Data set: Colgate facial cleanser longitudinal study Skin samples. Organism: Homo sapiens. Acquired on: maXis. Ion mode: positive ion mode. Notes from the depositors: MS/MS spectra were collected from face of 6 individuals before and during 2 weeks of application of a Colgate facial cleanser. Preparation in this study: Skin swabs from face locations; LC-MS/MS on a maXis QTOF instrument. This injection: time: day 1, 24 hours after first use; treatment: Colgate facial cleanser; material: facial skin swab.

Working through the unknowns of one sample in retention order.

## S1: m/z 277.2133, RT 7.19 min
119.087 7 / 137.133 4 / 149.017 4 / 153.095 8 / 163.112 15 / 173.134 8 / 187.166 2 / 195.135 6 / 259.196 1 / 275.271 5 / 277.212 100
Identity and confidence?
Tentative composition C16H30NaO2+. This scan alone may not settle the call.

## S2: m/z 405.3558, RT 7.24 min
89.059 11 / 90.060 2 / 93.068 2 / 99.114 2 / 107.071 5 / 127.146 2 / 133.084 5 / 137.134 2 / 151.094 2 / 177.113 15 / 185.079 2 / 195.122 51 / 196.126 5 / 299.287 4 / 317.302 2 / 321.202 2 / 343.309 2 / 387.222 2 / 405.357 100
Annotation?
Likely formula C23H48O5 ([M+H]+, ion C23H49O5+). This scan alone may not settle the call.
Chance of each structure for C23H48O5 [M+H]+: 2-[2-[2-(2-pentadecoxyethoxy)ethoxy]ethoxy]ethanol, CCCCCCCCCCCCCCCOCCOCCOCCOCCO, p=30%; 2-[2-[2-(2-pentadecan-8-yloxyethoxy)ethoxy]ethoxy]ethanol, CCCCCCCC(CCCCCCC)OCCOCCOCCOCCO, p=3%; not listed, p=67%
Peaks: 107.071 C4H11O3+; 195.122 C8H19O5+; 405.357 C23H49O5+ (precursor)

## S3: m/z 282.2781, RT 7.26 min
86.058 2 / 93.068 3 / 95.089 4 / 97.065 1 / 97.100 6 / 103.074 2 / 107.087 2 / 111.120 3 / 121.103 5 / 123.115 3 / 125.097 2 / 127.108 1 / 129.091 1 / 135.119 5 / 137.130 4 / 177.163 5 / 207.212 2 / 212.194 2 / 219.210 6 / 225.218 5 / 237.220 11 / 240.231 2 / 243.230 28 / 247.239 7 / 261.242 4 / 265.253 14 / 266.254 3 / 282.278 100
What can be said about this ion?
The ion is C18H36NO+. This scan alone may not settle the call.

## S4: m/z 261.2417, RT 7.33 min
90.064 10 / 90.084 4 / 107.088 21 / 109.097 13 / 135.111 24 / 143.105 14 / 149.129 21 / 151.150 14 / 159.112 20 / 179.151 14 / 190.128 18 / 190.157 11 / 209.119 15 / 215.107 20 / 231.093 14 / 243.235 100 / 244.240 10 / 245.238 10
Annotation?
Tentative composition C15H33O3+. This scan alone may not settle the call. Much of the strong signal is not assigned to this ion.

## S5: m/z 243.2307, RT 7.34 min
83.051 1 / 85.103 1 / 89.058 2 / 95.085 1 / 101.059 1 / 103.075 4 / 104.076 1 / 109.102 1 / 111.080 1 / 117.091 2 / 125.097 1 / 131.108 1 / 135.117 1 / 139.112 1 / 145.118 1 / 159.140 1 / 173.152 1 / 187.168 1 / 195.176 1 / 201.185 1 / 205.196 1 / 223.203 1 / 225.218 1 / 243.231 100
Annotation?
Likely formula C15H30O2 ([M+H]+, ion C15H31O2+).
Chance of each structure for C15H30O2 [M+H]+: Pentadecanoic acid, CCCCCCCCCCCCCCC(=O)O, p=21%; Methyl tetradecanoate, CCCCCCCCCCCCCC(=O)OC, p=6%; not listed, p=73%
Peaks: 95.085 C7H11+; 101.059 C5H9O2+; 103.075 C5H11O2+; 109.102 C8H13+; 111.080 C7H11O+; 117.091 C6H13O2+; 125.097 C8H13O+; 187.168 C11H23O2+ loss of C4H8; 201.185 C12H25O2+ loss of C3H6; 243.231 C15H31O2+ (precursor)

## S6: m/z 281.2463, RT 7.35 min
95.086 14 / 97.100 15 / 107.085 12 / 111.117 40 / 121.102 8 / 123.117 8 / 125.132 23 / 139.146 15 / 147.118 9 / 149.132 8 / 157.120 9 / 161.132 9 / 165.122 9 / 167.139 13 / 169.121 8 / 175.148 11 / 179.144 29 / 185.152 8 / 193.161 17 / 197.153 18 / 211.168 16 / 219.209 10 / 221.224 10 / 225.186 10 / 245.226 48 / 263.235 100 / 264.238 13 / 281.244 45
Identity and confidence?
The ion is C18H33O2+. This scan alone may not settle the call.
Peaks: 95.086 C7H11+; 97.100 C7H13+; 107.085 C8H11+; 111.117 C8H15+; 121.102 C9H13+; 123.117 C9H15+; 125.132 C9H17+; 149.132 C11H17+; 179.144 C12H19O+; 185.152 C11H21O2+ loss of C7H12; 197.153 C12H21O2+ loss of C6H12; 211.168 C13H23O2+ loss of C5H10; 219.209 C16H27+ loss of C2H6O2; 225.186 C14H25O2+ loss of C4H8; 245.226 C18H29+ loss of 2 H2O; 263.235 C18H31O+ loss of H2O; 281.244 C18H33O2+ (precursor)

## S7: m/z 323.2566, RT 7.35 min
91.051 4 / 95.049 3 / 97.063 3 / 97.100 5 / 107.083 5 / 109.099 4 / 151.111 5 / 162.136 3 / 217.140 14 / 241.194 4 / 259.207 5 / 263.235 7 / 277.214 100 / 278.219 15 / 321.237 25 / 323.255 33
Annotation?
Likely formula C20H34O3 ([M+H]+, ion C20H35O3+).
Peaks: 97.100 C7H13+; 151.111 C10H15O+; 259.207 C18H27O+ loss of C2H8O2; 263.235 C18H31O+ loss of C2H4O2; 277.214 C18H29O2+ loss of C2H6O; 323.255 C20H35O3+ (precursor)

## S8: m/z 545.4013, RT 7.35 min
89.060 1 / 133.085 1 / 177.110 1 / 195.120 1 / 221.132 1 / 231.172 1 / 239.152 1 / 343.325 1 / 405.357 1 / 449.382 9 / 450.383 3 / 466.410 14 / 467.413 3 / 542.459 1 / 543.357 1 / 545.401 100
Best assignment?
Tentative composition C28H58NaO8+. Another ion of the same compound would help confirm this.
